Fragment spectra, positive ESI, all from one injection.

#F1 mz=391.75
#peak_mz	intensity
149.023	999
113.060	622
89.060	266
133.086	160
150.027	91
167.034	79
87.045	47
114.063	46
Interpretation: Fragments with one fitting formula: 113.060 C6H9O2+, 89.060 C4H9O2+. Commonly read as 89.060 (polyethylene glycol unit), though other structures fit. Retention time: 8.2 min.

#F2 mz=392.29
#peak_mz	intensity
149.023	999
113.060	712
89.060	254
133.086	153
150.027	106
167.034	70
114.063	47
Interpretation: Fragments with one fitting formula: 113.060 C6H9O2+, 89.060 C4H9O2+. Commonly read as 89.060 (polyethylene glycol unit), though other structures fit. Retention time: 8.2 min.

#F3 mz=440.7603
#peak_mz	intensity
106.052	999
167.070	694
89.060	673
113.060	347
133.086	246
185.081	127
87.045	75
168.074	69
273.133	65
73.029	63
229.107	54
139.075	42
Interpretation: Fragments with one fitting formula: 113.060 C6H9O2+, 89.060 C4H9O2+, 87.045 C4H7O2+, 73.029 C3H5O2+. Commonly read as 89.060 (polyethylene glycol unit), though other structures fit. Retention time: 8.2 min.

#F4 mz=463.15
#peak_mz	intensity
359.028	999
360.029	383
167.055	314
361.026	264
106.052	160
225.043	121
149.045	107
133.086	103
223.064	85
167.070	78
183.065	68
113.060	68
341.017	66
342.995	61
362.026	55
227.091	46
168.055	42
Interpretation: Likely siloxane background ion. Retention time: 8.2 min.

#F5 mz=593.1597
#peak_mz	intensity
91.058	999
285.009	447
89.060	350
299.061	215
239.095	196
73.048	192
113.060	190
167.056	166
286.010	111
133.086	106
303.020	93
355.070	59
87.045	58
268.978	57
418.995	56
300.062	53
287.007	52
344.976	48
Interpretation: Fragments with one fitting formula: 113.060 C6H9O2+, 89.060 C4H9O2+, 87.045 C4H7O2+. Commonly read as 89.060 (polyethylene glycol unit), though other structures fit. Retention time: 8.3 min.

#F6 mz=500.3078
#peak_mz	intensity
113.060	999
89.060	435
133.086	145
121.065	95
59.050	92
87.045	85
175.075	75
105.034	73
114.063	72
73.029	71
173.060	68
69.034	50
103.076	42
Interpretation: Fragments with one fitting formula: 121.065 C8H9O+, 113.060 C6H9O2+, 89.060 C4H9O2+, 87.045 C4H7O2+, 73.029 C3H5O2+, 59.050 C3H7O+. Commonly read as 89.060 (polyethylene glycol unit), though other structures fit. Retention time: 8.3 min.

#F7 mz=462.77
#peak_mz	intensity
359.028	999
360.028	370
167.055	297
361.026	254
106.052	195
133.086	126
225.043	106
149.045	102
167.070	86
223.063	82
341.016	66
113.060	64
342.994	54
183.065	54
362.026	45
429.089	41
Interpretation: Likely siloxane background ion. Retention time: 8.3 min.

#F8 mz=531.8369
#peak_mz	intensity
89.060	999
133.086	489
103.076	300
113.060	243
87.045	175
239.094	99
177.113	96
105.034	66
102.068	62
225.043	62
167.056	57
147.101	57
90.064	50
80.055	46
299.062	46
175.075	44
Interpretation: Fragments with one fitting formula: 113.060 C6H9O2+, 103.076 C5H11O2+, 89.060 C4H9O2+, 87.045 C4H7O2+. Commonly read as 89.060 (polyethylene glycol unit), though other structures fit. Retention time: 8.3 min.

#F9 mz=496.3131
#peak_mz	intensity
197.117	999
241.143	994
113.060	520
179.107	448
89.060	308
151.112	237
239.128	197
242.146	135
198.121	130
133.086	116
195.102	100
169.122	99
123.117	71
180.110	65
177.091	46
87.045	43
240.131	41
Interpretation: Fragments with one fitting formula: 123.117 C9H15+, 113.060 C6H9O2+, 89.060 C4H9O2+. Commonly read as 89.060 (polyethylene glycol unit), though other structures fit. Retention time: 8.3 min.

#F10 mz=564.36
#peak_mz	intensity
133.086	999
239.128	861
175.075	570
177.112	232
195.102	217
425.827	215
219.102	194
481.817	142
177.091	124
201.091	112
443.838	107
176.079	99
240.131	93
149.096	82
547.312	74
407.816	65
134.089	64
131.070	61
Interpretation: Fragments with one fitting formula: 131.070 C6H11O3+. Retention time: 8.3 min.

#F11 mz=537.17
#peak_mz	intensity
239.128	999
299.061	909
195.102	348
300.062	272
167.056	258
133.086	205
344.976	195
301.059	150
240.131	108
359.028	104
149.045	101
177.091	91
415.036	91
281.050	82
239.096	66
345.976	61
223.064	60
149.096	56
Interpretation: Likely siloxane background ion. Retention time: 8.3 min.

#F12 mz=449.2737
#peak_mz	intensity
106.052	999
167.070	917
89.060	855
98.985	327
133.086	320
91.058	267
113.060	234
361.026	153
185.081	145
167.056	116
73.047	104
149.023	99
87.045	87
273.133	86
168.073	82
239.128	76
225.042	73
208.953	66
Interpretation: Fragments with one fitting formula: 113.060 C6H9O2+, 89.060 C4H9O2+, 87.045 C4H7O2+. Commonly read as 89.060 (polyethylene glycol unit), though other structures fit. Retention time: 8.3 min.

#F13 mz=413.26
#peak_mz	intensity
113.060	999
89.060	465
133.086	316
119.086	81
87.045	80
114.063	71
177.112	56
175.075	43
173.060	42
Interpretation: Fragments with one fitting formula: 119.086 C9H11+, 113.060 C6H9O2+, 89.060 C4H9O2+, 87.045 C4H7O2+. Commonly read as 89.060 (polyethylene glycol unit), though other structures fit. Retention time: 8.3 min.

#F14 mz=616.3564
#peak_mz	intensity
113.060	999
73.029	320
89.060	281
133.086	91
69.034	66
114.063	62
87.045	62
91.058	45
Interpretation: Fragments with one fitting formula: 113.060 C6H9O2+, 89.060 C4H9O2+, 87.045 C4H7O2+, 73.029 C3H5O2+, 69.034 C4H5O+. Commonly read as 89.060 (polyethylene glycol unit), though other structures fit. Retention time: 8.3 min.

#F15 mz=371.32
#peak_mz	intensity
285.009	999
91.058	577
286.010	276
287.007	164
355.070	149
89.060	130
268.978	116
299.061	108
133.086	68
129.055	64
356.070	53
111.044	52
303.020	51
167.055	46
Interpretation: Likely siloxane background ion. Retention time: 8.3 min.

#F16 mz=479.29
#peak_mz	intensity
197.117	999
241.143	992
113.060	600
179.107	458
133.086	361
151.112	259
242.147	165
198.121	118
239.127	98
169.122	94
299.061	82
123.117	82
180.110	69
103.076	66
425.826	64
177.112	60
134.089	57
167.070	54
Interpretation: Fragments with one fitting formula: 123.117 C9H15+, 113.060 C6H9O2+, 103.076 C5H11O2+. Retention time: 8.4 min.

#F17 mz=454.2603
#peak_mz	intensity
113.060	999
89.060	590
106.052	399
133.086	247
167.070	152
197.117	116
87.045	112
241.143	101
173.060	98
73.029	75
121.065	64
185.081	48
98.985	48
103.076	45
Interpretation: Fragments with one fitting formula: 121.065 C8H9O+, 113.060 C6H9O2+, 89.060 C4H9O2+, 87.045 C4H7O2+, 73.029 C3H5O2+. Commonly read as 89.060 (polyethylene glycol unit), though other structures fit. Retention time: 8.4 min.

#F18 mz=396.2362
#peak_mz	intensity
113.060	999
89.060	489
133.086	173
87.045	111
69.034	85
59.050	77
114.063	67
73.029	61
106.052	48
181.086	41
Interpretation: Fragments with one fitting formula: 113.060 C6H9O2+, 89.060 C4H9O2+, 87.045 C4H7O2+, 73.029 C3H5O2+, 69.034 C4H5O+, 59.050 C3H7O+. Commonly read as 89.060 (polyethylene glycol unit), though other structures fit. Retention time: 8.4 min.

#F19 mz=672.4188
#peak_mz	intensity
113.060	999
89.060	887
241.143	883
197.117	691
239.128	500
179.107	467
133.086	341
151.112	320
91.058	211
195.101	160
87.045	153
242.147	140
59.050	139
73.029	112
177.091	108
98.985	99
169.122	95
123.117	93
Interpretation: Fragments with one fitting formula: 123.117 C9H15+, 113.060 C6H9O2+, 89.060 C4H9O2+, 87.045 C4H7O2+, 73.029 C3H5O2+, 59.050 C3H7O+. Commonly read as 89.060 (polyethylene glycol unit), though other structures fit. Retention time: 8.4 min.

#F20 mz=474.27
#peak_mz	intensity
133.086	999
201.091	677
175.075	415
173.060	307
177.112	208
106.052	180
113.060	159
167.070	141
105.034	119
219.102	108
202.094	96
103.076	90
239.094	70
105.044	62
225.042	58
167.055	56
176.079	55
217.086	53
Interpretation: Fragments with one fitting formula: 113.060 C6H9O2+, 103.076 C5H11O2+. Retention time: 8.4 min.

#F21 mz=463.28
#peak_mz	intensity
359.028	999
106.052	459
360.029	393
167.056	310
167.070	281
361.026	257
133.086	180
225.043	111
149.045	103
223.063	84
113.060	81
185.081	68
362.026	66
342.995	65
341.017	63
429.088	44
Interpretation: Likely siloxane background ion. Retention time: 8.4 min.

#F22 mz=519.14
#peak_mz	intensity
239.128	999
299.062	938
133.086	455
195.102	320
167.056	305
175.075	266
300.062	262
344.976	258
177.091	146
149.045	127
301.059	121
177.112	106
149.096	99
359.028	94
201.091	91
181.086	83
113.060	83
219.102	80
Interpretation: Likely siloxane background ion. This scan alone may not settle the call. Retention time: 8.4 min.

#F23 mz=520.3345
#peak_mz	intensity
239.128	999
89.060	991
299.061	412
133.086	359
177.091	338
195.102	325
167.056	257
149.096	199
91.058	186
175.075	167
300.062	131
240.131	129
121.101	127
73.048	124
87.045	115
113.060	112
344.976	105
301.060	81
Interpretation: Fragments with one fitting formula: 121.101 C9H13+, 113.060 C6H9O2+, 89.060 C4H9O2+, 87.045 C4H7O2+. Commonly read as 89.060 (polyethylene glycol unit), though other structures fit. Retention time: 8.4 min.

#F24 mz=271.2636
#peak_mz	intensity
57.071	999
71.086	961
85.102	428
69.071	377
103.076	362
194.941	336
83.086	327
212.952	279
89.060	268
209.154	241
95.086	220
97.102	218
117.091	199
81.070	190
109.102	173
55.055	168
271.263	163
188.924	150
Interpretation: Fragments with one fitting formula: 117.091 C6H13O2+, 103.076 C5H11O2+, 97.102 C7H13+, 89.060 C4H9O2+, 85.102 C6H13+, 83.086 C6H11+, 71.086 C5H11+, 69.071 C5H9+. Commonly read as 89.060 (polyethylene glycol unit), though other structures fit. Retention time: 8.4 min.

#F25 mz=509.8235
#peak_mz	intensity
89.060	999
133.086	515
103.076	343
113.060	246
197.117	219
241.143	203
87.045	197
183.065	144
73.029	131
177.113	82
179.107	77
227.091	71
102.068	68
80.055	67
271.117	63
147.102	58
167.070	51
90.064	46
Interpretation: Fragments with one fitting formula: 113.060 C6H9O2+, 103.076 C5H11O2+, 89.060 C4H9O2+, 87.045 C4H7O2+, 73.029 C3H5O2+. Commonly read as 89.060 (polyethylene glycol unit), though other structures fit. Retention time: 8.4 min.

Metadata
Source: Theonella swinhoei
Mass spectrometer: Q Exactive
Strain: yellow chemotype
Material: whole sponge
Study: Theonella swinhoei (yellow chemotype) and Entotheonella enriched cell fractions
